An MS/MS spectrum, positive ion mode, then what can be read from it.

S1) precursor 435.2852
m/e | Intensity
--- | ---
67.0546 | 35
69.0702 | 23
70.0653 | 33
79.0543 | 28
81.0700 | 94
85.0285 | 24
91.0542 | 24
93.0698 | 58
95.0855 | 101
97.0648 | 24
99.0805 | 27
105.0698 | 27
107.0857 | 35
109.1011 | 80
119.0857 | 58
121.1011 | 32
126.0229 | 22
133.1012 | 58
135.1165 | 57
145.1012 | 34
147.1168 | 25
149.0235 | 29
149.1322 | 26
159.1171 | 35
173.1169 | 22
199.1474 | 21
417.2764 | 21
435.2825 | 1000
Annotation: Losses from the precursor: H2O to 417.2764. By mass alone: 159.1171 C12H15+, 149.1322 C11H17+, 147.1168 C11H15+, 145.1012 C11H13+, 135.1165 C10H15+, 133.1012 C10H13+, 119.0857 C9H11+, 109.1011 C8H13+, 107.0857 C8H11+, 105.0698 C8H9+, 95.0855 C7H11+, 93.0698 C7H9+, 91.0542 C7H7+, 85.0285 C4H5O2+, 81.0700 C6H9+, 79.0543 C6H7+, 70.0653 C4H8N+, 69.0702 C5H9+, 67.0546 C5H7+. Candidate ion formulas, none certain: C24H39N2O5+ (score 0.50, explains 100%). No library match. RT 4.1 min.

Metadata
Source: Mus musculus
Instrument: Q Exactive
Preparation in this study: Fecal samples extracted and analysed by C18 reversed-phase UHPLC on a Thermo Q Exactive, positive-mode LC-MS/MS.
Method: C18 RP UHPLC, Q Exactive, positive mode
Strain: C57BL/6N
Material: feces
Treatment: control (no sleep disruption)
Time: day 4 of sleep disruption
Latitude and longitude as deposited: 42.06 N, 87.67 W
Medium: regular chow diet
Title: ONR MouseStudy
Keywords: Sleep Disruption
Accession: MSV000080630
